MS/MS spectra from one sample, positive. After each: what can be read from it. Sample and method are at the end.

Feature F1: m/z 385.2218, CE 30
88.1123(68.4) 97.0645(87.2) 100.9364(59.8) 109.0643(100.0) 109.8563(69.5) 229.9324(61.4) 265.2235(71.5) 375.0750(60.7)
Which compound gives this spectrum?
Ion formula probably C20H33O7+. This scan alone may not settle the call. Much of the strong signal is not assigned to this ion. The spectrum may be mixed. Observed at 13.2 min.

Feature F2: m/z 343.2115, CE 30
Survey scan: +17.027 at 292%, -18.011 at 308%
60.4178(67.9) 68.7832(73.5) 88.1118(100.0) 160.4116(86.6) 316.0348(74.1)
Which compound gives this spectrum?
Ion formula probably C18H31O6+. Another ion of the same compound would help confirm this. Much of the strong signal is not assigned to this ion. Observed at 13.2 min.

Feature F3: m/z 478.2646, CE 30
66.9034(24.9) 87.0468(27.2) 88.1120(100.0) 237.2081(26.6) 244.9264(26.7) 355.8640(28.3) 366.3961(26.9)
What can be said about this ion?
Small ions: 88.1120 C5H14N+. Candidate ion formulas, none certain: C22H40NO10+ 0.11. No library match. The spectrum may be mixed. Observed at 13.3 min.

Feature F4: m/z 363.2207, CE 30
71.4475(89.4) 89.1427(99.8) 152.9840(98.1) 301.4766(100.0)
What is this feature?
Ion formula probably C17H32NO7+. What was isolated is the M+1 isotope of that ion. The spectrum may be mixed. Observed at 13.3 min.

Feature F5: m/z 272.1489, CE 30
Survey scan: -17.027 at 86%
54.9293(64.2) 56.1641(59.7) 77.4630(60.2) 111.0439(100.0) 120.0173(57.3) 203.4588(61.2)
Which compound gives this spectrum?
Ion formula probably C13H22NO5+. This scan alone may not settle the call. Much of the strong signal is not assigned to this ion. Observed at 13.3 min.

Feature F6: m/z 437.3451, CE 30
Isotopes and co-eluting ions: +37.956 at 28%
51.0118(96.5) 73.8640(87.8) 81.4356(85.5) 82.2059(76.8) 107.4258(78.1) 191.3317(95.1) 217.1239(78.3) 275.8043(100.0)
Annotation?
Ion formula probably C26H46NO4+. What was isolated is the M+1 isotope of that ion. Observed at 13.3 min.

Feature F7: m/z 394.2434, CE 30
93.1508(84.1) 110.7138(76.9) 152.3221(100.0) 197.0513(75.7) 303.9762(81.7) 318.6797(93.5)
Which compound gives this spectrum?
Ion formula probably C18H36NO8+. Another ion of the same compound would help confirm this. Much of the strong signal is not assigned to this ion. The spectrum may be mixed. Observed at 13.4 min.

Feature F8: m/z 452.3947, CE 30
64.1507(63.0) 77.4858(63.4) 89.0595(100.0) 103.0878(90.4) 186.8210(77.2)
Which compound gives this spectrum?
Ion formula probably C24H54NO6+. This scan alone may not settle the call. Much of the strong signal is not assigned to this ion. The spectrum may be mixed. Observed at 13.4 min.

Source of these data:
Mass spectrometer: Thermo Orbitrap ID-X Tribrid
Method: positive mode lipidomics, C18
Run type: pooled QC
Sample: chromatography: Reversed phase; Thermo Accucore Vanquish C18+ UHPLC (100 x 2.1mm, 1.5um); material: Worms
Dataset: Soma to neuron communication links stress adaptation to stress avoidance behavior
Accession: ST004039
